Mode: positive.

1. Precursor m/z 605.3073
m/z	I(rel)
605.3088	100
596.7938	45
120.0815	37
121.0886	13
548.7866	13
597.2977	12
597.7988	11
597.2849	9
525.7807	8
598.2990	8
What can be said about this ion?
Reads as multiply charged ion. This ion alone may not settle the call. Confidence 0.90. The spectrum may be mixed. tR 921 s. Collision energy 15.

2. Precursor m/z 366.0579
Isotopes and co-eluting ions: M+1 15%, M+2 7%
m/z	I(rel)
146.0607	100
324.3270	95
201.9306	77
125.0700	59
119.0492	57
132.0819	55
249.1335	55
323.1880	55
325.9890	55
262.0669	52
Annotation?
Low-mass fragments fit 132.0819 C9H10N+. tR 501 s. Collision energy 15.

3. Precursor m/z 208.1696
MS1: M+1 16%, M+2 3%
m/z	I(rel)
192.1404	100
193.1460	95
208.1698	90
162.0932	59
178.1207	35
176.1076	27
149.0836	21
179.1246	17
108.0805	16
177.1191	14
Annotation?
Ion formula probably C13H22NO+. A better scan would help confirm this. Much of the strong signal is not assigned to this ion. tR 926 s. Collision energy 15.

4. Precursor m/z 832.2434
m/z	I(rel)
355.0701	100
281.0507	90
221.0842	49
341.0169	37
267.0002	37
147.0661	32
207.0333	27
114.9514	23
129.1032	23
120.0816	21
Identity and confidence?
Low-mass fragments fit 129.1032 C6H13N2O+, 120.0816 C8H10N+. Possible markers: 120.0816 (phenylalanine immonium). The spectrum may be mixed. tR 897 s. Collision energy 15.

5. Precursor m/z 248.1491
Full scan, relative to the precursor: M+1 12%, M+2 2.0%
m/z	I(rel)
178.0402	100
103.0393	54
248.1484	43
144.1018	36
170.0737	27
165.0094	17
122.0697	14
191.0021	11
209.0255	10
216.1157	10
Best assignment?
Ion formula probably C11H22NO5+. A better scan would help confirm this. Much of the strong signal is not assigned to this ion. tR 539 s. Collision energy 15.

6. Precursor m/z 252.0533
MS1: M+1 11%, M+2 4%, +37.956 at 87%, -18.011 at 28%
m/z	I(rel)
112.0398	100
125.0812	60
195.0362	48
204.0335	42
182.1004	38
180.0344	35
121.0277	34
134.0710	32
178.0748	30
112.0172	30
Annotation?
Ion formula probably C8H14NO6S+. This ion alone may not settle the call. Much of the strong signal is not assigned to this ion. tR 580 s. Collision energy 15.

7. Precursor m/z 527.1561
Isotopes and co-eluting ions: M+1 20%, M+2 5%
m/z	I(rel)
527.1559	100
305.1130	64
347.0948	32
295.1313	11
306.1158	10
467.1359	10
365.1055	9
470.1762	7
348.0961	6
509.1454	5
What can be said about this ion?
Precursor loses C6H10O5 to 365.1055, C6H12O6 to 347.0948. tR 752 s. Collision energy 15.

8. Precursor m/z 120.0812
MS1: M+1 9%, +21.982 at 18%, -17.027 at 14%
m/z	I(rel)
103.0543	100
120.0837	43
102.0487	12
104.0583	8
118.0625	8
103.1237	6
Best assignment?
Precursor loses NH3 to 103.0543. Low-mass fragments fit 103.0543 C8H7+. tR 418 s. Collision energy 15.

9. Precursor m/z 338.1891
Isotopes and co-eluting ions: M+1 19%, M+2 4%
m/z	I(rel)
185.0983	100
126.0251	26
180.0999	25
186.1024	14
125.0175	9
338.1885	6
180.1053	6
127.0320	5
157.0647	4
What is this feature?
Ranked ion formulas (unconfirmed): C17H28N3O2S+ 0.48. tR 421 s. Collision energy 15.

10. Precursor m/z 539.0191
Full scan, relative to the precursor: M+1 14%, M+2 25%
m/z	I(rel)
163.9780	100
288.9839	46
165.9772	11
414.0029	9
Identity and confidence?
Reads as inorganic or metal-containing ion. Confidence 0.80. tR 497 s. Collision energy 15.

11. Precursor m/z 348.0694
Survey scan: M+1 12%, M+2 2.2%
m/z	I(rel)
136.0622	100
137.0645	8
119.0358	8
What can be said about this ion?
[M+H]+ of C10H14N5O7P; probably adenosine 5'-monophosphate, Nc1ncnc2c1ncn2C1OC(COP(=O)(O)O)C(O)C1O or a near isomer. Confidence 0.84. tR 656 s. Collision energy 15.
Possible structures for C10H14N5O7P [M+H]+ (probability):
- adenosine 5'-monophosphate, Nc1ncnc2c1ncn2C1OC(COP(=O)(O)O)C(O)C1O (30%)
- 3'-AMP, Nc1ncnc2c1ncn2C1OC(CO)C(OP(=O)(O)O)C1O (5%)
- 2'-Adenylic acid, Nc1ncnc2c1ncn2C1OC(CO)C(O)C1OP(=O)(O)O (4%)
- none of these (61%)

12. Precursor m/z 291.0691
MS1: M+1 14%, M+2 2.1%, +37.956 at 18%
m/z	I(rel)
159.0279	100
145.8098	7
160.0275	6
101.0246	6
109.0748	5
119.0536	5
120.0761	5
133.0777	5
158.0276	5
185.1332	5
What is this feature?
Precursor loses C5H8O4 to 159.0279. Likely Inosine, O=c1nc[nH]c2c1ncn2C1OC(CO)C(O)C1O (C10H12N4O5, [M+Na]+). A better scan would help confirm this. Confidence 0.87. tR 414 s. Collision energy 15.
Possible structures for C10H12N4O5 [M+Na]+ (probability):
- Inosine, O=c1nc[nH]c2c1ncn2C1OC(CO)C(O)C1O (87%)
- none of these (13%)

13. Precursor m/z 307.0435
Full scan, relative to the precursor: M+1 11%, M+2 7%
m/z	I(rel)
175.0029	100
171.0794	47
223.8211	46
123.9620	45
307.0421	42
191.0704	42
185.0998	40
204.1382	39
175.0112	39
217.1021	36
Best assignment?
Precursor loses C5H8O4 to 175.0029. tR 424 s. Collision energy 15.

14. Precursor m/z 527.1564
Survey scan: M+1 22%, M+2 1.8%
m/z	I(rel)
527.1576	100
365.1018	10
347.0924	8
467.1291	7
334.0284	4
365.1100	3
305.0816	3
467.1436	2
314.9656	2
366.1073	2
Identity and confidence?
Composition C18H32NaO16+; not identified further. tR 785 s. Collision energy 15.

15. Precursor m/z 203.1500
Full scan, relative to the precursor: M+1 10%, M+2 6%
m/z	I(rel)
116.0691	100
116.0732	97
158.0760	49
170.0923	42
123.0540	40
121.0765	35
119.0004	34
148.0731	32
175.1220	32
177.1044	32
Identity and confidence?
Unassigned. tR 917 s. Collision energy 15.

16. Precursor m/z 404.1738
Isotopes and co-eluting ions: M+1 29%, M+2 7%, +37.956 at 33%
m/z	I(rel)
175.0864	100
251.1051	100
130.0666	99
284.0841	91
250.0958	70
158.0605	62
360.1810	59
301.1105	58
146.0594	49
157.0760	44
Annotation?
Low-mass fragments fit 157.0760 C10H9N2+. tR 927 s. Collision energy 15.

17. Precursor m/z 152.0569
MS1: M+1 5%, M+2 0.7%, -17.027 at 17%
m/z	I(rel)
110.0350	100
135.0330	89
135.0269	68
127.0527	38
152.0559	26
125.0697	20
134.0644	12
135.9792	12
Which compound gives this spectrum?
Composition C5H6N5O+; not identified further. A better scan would help confirm this. tR 464 s. Collision energy 15.

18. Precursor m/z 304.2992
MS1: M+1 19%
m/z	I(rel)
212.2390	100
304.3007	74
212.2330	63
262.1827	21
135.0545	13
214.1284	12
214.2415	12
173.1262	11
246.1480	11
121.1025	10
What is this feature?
Tentatively Benzododecinium, CCCCCCCCCCCC[N+](C)(C)Cc1ccccc1 or a related isomer (C21H38N, [M]+). tR 914 s. Collision energy 15.

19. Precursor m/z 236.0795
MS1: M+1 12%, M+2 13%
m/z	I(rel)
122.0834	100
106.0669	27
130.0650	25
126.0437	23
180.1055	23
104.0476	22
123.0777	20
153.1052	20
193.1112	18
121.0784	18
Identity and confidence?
Low-mass fragments fit 130.0650 C9H8N+. Possible markers: 130.0650 (indole methylene). tR 641 s. Collision energy 15.

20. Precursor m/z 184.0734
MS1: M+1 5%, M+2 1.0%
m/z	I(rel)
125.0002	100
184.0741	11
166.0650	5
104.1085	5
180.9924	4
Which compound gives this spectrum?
Precursor loses C3H9N to 125.0002. Ion formula probably C5H15NO4P+. A better scan would help confirm this. Confidence 0.83. tR 805 s. Collision energy 15.
Possible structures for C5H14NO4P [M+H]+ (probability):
- Phosphocholine, C[N+](C)(C)CCOP(=O)([O-])O (16%)
- none of these (84%)

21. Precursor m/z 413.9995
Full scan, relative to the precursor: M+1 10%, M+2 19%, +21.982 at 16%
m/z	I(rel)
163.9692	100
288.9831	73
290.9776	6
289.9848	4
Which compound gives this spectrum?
Reads as inorganic or metal-containing ion. Confidence 0.80. tR 488 s. Collision energy 15.

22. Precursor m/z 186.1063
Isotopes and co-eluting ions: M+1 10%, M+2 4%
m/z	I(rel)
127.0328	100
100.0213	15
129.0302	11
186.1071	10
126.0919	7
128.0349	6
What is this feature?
Precursor loses C3H9N to 127.0328. tR 558 s. Collision energy 15.

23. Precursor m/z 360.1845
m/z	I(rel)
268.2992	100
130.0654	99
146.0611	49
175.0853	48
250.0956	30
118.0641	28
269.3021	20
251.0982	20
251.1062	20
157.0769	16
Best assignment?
Low-mass fragments fit 157.0769 C10H9N2+, 130.0654 C9H8N+. Possible markers: 130.0654 (indole methylene). The spectrum may be mixed. tR 926 s. Collision energy 15.

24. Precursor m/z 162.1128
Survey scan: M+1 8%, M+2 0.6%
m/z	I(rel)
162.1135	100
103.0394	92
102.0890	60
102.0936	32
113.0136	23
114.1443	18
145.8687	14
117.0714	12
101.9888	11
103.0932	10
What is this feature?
Precursor loses C3H9N to 103.0394, C2H4O2 to 102.0936. Composition C7H16NO3+; not identified further. A better scan would help confirm this. tR 614 s. Collision energy 15.

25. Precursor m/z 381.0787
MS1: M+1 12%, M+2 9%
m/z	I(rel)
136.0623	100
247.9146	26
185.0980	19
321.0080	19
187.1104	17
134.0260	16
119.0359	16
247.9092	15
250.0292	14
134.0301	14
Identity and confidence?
Low-mass fragments fit 136.0623 C5H6N5+. Possible markers: 136.0623 (protonated adenine). tR 648 s. Collision energy 15.

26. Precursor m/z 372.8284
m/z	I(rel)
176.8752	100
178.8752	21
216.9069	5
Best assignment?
Reads as inorganic or metal-containing ion. Confidence 0.80. tR 586 s. Collision energy 15.

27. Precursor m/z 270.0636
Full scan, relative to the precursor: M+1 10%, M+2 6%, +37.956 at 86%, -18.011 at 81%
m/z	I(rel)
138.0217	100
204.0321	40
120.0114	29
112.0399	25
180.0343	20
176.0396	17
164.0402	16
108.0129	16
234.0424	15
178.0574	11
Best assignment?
Precursor loses C5H8O4 to 138.0217, C6H10O5 to 108.0129. Low-mass fragments fit 112.0399 C5H6NO2+. tR 580 s. Collision energy 15.

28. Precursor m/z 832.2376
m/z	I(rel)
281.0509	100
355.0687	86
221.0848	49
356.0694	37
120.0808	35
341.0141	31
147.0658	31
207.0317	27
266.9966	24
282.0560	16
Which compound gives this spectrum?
Low-mass fragments fit 120.0808 C8H10N+. Possible markers: 120.0808 (phenylalanine immonium). The spectrum may be mixed. tR 900 s. Collision energy 15.

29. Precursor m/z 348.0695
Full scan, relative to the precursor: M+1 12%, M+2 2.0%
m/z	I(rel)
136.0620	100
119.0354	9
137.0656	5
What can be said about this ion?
[M+H]+ of C10H14N5O7P; probably adenosine 5'-monophosphate, Nc1ncnc2c1ncn2C1OC(COP(=O)(O)O)C(O)C1O or a near isomer. Confidence 0.84. tR 619 s. Collision energy 15.
Possible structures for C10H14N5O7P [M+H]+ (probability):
- adenosine 5'-monophosphate, Nc1ncnc2c1ncn2C1OC(COP(=O)(O)O)C(O)C1O (30%)
- 3'-AMP, Nc1ncnc2c1ncn2C1OC(CO)C(OP(=O)(O)O)C1O (5%)
- 2'-Adenylic acid, Nc1ncnc2c1ncn2C1OC(CO)C(O)C1OP(=O)(O)O (4%)
- none of these (61%)

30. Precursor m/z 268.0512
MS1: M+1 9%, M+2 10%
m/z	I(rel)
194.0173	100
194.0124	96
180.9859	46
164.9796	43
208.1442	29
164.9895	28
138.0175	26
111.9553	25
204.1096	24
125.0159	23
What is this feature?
Ion formula probably C9H15KN3O2S+. This ion alone may not settle the call. tR 542 s. Collision energy 15.

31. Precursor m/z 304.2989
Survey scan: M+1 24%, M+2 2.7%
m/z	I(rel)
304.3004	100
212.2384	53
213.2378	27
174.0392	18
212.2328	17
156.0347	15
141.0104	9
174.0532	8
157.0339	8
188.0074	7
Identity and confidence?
Ion formula probably C21H38N+. tR 455 s. Collision energy 15.

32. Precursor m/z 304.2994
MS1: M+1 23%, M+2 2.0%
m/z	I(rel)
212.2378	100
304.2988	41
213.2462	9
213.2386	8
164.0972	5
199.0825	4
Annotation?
Tentatively Benzododecinium, CCCCCCCCCCCC[N+](C)(C)Cc1ccccc1 or a related isomer (C21H38N, [M]+). Likely class: Benzene and substituted derivatives. Confidence 0.56. tR 489 s. Collision energy 15.
Possible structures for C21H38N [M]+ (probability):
- Benzododecinium, CCCCCCCCCCCC[N+](C)(C)Cc1ccccc1 (56%)
- none of these (44%)

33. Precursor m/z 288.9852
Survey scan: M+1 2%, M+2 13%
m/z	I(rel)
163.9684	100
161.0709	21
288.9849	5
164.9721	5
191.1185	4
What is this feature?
Ranked ion formulas (unconfirmed): C10H10ClN2O2S2+ 0.24. tR 493 s. Collision energy 15.

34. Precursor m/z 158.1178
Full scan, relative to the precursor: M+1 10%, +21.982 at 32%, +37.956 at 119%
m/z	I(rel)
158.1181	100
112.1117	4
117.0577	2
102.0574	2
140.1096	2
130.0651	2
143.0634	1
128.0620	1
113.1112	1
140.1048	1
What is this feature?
Ion formula probably C8H16NO2+. A better scan would help confirm this. tR 429 s. Collision energy 15.

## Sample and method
Instrument: Waters SYNAPT G2-S
